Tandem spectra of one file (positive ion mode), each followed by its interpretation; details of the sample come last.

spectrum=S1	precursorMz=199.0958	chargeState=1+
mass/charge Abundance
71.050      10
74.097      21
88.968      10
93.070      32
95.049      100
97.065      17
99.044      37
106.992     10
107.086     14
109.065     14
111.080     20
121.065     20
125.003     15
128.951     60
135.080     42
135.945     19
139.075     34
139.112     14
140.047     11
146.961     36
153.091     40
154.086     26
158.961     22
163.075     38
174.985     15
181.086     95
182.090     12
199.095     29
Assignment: C10H15O4+; most likely C10H14O4 as [M+H]+. No structure assigned. A better scan would help confirm this. Observed at 1.4 min.
Candidates for C10H14O4 [M+H]+, with the chance of each: 32% 1-(2-methyl-5-oxooxolan-2-yl)pentane-1,4-dione, CC(=O)CCC(=O)C1(C)CCC(=O)O1; 5% 2-(3-carboxy-2-hydroxypropyl)-3-methyl-2-cyclopentenone, CC1=C(CC(O)CC(=O)O)C(=O)CC1; 4% Stagonolide d, CC1OC(=O)CCC(O)C=CC2OC12; 59% other
Fragment ions: 199.095 C10H15O4+ (precursor); 181.086 C10H13O3+ (H2O lost); 163.075 C10H11O2+ (2 H2O lost); 153.091 C9H13O2+ (CH2O2 lost); 140.047 C7H8O3+•; 139.075 C8H11O2+ (C2H4O2 lost); 135.080 C9H11O+ (CH2O2 + H2O lost); 121.065 C8H9O+ (C2H6O3 lost); 111.080 C7H11O+ (C3H4O3 lost); 109.065 C7H9O+ (C3H6O3 lost); 107.086 C8H11+ (C2H4O4 lost); 99.044 C5H7O2+ (C5H8O2 lost); 97.065 C6H9O+ (C4H6O3 lost); 95.049 C6H7O+ (C4H8O3 lost); 93.070 C7H9+ (C3H6O4 lost); 71.050 C4H7O+ (C6H8O3 lost)

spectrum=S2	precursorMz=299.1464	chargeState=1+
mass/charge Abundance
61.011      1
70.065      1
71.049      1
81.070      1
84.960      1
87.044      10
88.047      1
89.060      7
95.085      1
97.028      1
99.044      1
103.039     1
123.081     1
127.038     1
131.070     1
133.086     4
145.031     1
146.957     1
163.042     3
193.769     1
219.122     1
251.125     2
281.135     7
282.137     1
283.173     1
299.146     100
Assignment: C13H24NaO6+; most likely C13H24O6 as [M+Na]+. No structure assigned. A better scan would help confirm this. Observed at 1.4 min.
Fragment ions: 299.146 C13H24NaO6+ (precursor); 281.135 C13H22NaO5+ (H2O lost); 251.125 C12H20NaO4+ (CH4O2 lost); 219.122 C10H19O5+ (C3H5NaO lost); 133.086 C6H13O3+ (C7H11NaO3 lost); 131.070 C6H11O3+ (C7H13NaO3 lost); 127.038 C6H7O3+ (C7H17NaO3 lost); 123.081 C8H11O+ (C5H13NaO5 lost); 103.039 C4H7O3+ (C9H17NaO3 lost); 99.044 C5H7O2+; 97.028 C5H5O2+; 95.085 C7H11+; 89.060 C4H9O2+; 87.044 C4H7O2+; 81.070 C6H9+; 71.049 C4H7O+

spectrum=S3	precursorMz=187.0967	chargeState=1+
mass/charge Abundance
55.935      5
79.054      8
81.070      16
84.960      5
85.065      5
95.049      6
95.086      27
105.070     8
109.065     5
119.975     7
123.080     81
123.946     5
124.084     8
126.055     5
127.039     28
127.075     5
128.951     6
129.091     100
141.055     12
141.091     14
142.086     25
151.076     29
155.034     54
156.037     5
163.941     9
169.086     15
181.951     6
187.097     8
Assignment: C9H15O4+; most likely C9H14O4 as [M+H]+. No structure assigned. Observed at 1.5 min.
Fragment ions: 187.097 C9H15O4+ (precursor); 169.086 C9H13O3+ (H2O lost); 151.076 C9H11O2+ (2 H2O lost); 141.091 C8H13O2+ (CH2O2 lost); 141.055 C7H9O3+ (C2H6O lost); 129.091 C7H13O2+ (C2H2O2 lost); 127.075 C7H11O2+ (C2H4O2 lost); 127.039 C6H7O3+ (C3H8O lost); 123.080 C8H11O+ (CH2O2 + H2O lost); 109.065 C7H9O+ (C2H6O3 lost); 105.070 C8H9+ (CH6O4 lost); 95.086 C7H11+ (C2H4O4 lost); 95.049 C6H7O+ (C3H8O3 lost); 85.065 C5H9O+ (C4H6O3 lost); 81.070 C6H9+ (C3H6O4 lost); 79.054 C6H7+ (C3H8O4 lost)

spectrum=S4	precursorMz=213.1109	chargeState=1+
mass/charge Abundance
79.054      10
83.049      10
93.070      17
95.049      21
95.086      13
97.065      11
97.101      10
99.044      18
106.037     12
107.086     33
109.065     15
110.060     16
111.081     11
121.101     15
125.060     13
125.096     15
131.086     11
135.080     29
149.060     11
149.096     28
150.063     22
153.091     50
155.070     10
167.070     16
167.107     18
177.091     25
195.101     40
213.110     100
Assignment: Precursor loses H2O to 195.101, 2 H2O to 177.091, CH2O2 to 167.107, C2H4O2 to 153.091. By mass alone: 125.060 C7H9O2+, 121.101 C9H13+, 107.086 C8H11+, 97.101 C7H13+, 95.086 C7H11+, 93.070 C7H9+, 79.054 C6H7+. No formula scored well. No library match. Observed at 1.5 min.

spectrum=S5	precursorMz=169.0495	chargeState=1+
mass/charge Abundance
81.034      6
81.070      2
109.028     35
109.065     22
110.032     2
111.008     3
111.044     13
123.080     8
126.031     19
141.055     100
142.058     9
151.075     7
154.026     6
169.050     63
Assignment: C8H9O4+; most likely C8H8O4 as [M+H]+. No structure assigned. Observed at 1.6 min.
Candidates for C8H8O4 [M+H]+, with the chance of each: 30% 2,6-Dimethoxyquinone, COC1=CC(=O)C=C(OC)C1=O; 17% 2,5-Dimethoxy-1,4-benzoquinone, COC1=CC(=O)C(OC)=CC1=O; 9% 4,5-dimethoxycyclohexa-3,5-diene-1,2-dione, COC1=CC(=O)C(=O)C=C1OC; 5% 3,5-dimethoxycyclohexa-3,5-diene-1,2-dione, COC1=CC(=O)C(=O)C(OC)=C1; 39% other
Fragment ions: 169.050 C8H9O4+ (precursor); 141.055 C7H9O3+ (CO lost); 126.031 C6H6O3+•; 111.044 C6H7O2+ (C2H2O2 lost); 109.028 C6H5O2+ (C2H4O2 lost); 81.034 C5H5O+ (C3H4O3 lost)

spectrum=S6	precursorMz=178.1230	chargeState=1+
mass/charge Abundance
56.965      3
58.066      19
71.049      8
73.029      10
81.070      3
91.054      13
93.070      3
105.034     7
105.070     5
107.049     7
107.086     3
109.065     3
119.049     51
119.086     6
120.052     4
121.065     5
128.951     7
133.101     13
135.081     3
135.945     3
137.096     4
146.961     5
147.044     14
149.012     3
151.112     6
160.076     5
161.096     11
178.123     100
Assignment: C11H16NO+; most likely C11H16NO as [M]+. No structure assigned. Observed at 1.6 min.
Candidates for C11H16NO [M]+, with the chance of each: 18% (2-formylphenyl)methyl-trimethylazanium, C[N+](C)(C)Cc1ccccc1C=O; 5% (3-formylphenyl)methyl-trimethylazanium, C[N+](C)(C)Cc1cccc(C=O)c1; 3% trimethyl(phenacyl)azanium, C[N+](C)(C)CC(=O)c1ccccc1; 74% other
Fragment ions: 178.123 C11H16NO+ (precursor); 161.096 C11H13O+ (NH3 lost); 151.112 C10H15O+ (HCN lost); 137.096 C9H13O+ (C2H3N lost); 135.081 C9H11O+ (C2H5N lost); 133.101 C10H13+ (CH3NO lost); 121.065 C8H9O+ (C3H7N lost); 119.086 C9H11+ (C2H5NO lost); 119.049 C8H7O+ (C3H9N lost); 109.065 C7H9O+ (C4H7N lost); 107.086 C8H11+ (C3H5NO lost); 107.049 C7H7O+ (C4H9N lost); 105.070 C8H9+ (C3H7NO lost); 105.034 C7H5O+ (C4H11N lost); 93.070 C7H9+ (C4H7NO lost); 91.054 C7H7+ (C4H9NO lost); 81.070 C6H9+ (C5H7NO lost); 71.049 C4H7O+ (C7H9N lost); 58.066 C3H8N+ (C8H8O lost)

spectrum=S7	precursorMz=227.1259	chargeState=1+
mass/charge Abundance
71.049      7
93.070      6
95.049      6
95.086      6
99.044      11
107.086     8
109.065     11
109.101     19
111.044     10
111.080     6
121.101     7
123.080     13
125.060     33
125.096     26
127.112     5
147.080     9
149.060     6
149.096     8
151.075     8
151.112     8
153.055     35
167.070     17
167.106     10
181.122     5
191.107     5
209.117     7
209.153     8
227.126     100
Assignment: By mass alone: 121.101 C9H13+, 109.101 C8H13+, 107.086 C8H11+, 95.086 C7H11+, 93.070 C7H9+, 71.049 C4H7O+. No formula scored well. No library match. Observed at 1.6 min.

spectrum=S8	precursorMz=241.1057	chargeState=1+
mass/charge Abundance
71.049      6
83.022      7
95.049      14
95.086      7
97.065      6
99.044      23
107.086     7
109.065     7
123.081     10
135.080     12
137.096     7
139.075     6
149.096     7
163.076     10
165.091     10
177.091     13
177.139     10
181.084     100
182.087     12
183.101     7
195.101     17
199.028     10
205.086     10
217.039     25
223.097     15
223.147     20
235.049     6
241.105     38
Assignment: The ion is C12H17O5+. A better scan would help confirm this. Much of the strong signal is not assigned to this ion. Observed at 1.6 min.

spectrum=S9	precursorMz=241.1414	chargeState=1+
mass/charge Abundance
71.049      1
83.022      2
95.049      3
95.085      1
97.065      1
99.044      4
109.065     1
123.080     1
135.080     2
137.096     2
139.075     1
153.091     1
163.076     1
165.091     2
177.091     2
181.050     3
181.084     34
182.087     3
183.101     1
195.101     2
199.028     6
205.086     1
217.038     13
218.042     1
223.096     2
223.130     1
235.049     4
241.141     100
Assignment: Best ion formula, uncertain: C11H22NaO4+. This ion alone may not settle the call. Observed at 1.6 min.
Fragment ions: 241.141 C11H22NaO4+ (precursor); 181.084 C8H14NaO3+ (C3H8O lost); 137.096 C9H13O+ (C2H9NaO3 lost); 135.080 C9H11O+ (C2H11NaO3 lost); 99.044 C5H7O2+ (C6H15NaO2 lost); 95.049 C6H7O+ (C5H15NaO3 lost)

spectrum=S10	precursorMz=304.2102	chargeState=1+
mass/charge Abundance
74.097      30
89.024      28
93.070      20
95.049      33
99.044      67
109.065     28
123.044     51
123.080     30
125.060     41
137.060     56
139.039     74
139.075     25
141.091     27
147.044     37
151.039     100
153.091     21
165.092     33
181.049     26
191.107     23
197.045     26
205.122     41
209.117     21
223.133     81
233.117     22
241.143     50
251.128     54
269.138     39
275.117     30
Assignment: Best ion formula, uncertain: C15H30NO5+. This ion alone may not settle the call. Observed at 1.8 min.
Fragment ions: 241.143 C13H21O4+ (C2H9NO lost); 223.133 C13H19O3+ (C2H11NO2 lost); 209.117 C12H17O3+ (C3H13NO2 lost); 205.122 C13H17O2+ (C2H13NO3 lost); 191.107 C12H15O2+ (C3H15NO3 lost); 165.092 C10H13O2+ (C5H17NO3 lost); 153.091 C9H13O2+ (C6H17NO3 lost); 151.039 C8H7O3+ (C7H23NO2 lost); 147.044 C9H7O2+ (C6H23NO3 lost); 141.091 C8H13O2+ (C7H17NO3 lost); 139.075 C8H11O2+ (C7H19NO3 lost); 139.039 C7H7O3+ (C8H23NO2 lost); 137.060 C8H9O2+ (C7H21NO3 lost); 125.060 C7H9O2+ (C8H21NO3 lost); 123.080 C8H11O+ (C7H19NO4 lost); 123.044 C7H7O2+ (C8H23NO3 lost); 109.065 C7H9O+ (C8H21NO4 lost); 99.044 C5H7O2+; 95.049 C6H7O+; 93.070 C7H9+; 89.024 C3H5O3+; 74.097 C4H12N+

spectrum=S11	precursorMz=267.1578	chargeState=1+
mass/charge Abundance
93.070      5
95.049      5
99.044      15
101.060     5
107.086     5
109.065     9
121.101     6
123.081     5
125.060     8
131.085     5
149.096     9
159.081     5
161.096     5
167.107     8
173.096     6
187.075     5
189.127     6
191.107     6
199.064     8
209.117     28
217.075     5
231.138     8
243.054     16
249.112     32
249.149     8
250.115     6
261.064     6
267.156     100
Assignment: Precursor loses 2 H2O to 231.138, C6H10O4 to 121.101. By mass alone: 131.085 C10H11+, 121.101 C9H13+, 107.086 C8H11+, 93.070 C7H9+. No formula scored well. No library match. Observed at 1.8 min.

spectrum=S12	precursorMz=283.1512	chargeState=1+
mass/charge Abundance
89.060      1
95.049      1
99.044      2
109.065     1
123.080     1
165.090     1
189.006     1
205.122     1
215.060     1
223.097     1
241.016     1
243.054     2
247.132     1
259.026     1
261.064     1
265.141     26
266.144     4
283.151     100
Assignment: C13H24NaO5+; most likely C13H24O5 as [M+Na]+. No structure assigned. Observed at 1.9 min.
Fragment ions: 283.151 C13H24NaO5+ (precursor); 265.141 C13H22NaO4+ (H2O lost); 99.044 C5H7O2+ (C8H17NaO3 lost)

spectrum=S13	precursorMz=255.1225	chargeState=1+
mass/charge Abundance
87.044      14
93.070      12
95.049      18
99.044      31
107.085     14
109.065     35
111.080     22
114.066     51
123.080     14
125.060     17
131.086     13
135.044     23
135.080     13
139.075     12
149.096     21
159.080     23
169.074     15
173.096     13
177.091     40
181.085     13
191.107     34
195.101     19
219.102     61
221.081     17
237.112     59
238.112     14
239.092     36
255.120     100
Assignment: Precursor loses H2O to 237.112, 2 H2O to 219.102, CH2O2 + H2O to 191.107, C6H10O4 to 109.065. By mass alone: 131.086 C10H11+, 107.085 C8H11+, 93.070 C7H9+, 87.044 C4H7O2+. No formula scored well. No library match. Observed at 1.9 min.

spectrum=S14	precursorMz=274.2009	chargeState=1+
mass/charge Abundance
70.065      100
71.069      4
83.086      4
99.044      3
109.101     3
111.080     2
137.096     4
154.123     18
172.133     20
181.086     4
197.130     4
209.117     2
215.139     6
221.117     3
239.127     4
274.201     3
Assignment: Best ion formula, uncertain: C14H28NO4+. Observed at 1.9 min.
Fragment ions: 274.201 C14H28NO4+ (precursor); 172.133 C9H18NO2+ (C5H10O2 lost); 154.123 C9H16NO+ (C5H12O3 lost); 83.086 C6H11+ (C8H17NO4 lost); 70.065 C4H8N+

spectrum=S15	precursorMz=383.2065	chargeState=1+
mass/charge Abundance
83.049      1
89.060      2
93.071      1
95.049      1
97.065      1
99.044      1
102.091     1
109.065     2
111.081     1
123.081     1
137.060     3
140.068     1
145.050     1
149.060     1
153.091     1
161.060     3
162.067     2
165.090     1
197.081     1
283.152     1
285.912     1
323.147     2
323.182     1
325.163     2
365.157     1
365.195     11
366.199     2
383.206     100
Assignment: Best ion formula, uncertain: C18H32NaO7+. A better scan would help confirm this. Observed at 1.9 min.
Fragment ions: 383.206 C18H32NaO7+ (precursor); 365.195 C18H30NaO6+ (H2O lost); 323.182 C16H28NaO5+ (C2H4O2 lost); 323.147 C15H24NaO6+ (C3H8O lost); 197.081 C10H13O4+ (C8H19NaO3 lost); 165.090 C10H13O2+; 162.067 C10H10O2+•; 161.060 C10H9O2+; 153.091 C9H13O2+; 149.060 C9H9O2+; 145.050 C6H9O4+; 137.060 C8H9O2+; 123.081 C8H11O+; 111.081 C7H11O+; 109.065 C7H9O+; 99.044 C5H7O2+; 97.065 C6H9O+; 95.049 C6H7O+; 93.071 C7H9+; 89.060 C4H9O2+; 83.049 C5H7O+

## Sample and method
Organism or sample type: Homo sapiens
MS platform: Q Exactive
Study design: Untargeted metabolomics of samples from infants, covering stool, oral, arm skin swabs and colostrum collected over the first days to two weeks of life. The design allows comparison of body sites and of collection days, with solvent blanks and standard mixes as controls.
Time: day 5
Method: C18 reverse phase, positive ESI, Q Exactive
Material: oral cavity swab
Extract: ethanol-water (9:1)
Repository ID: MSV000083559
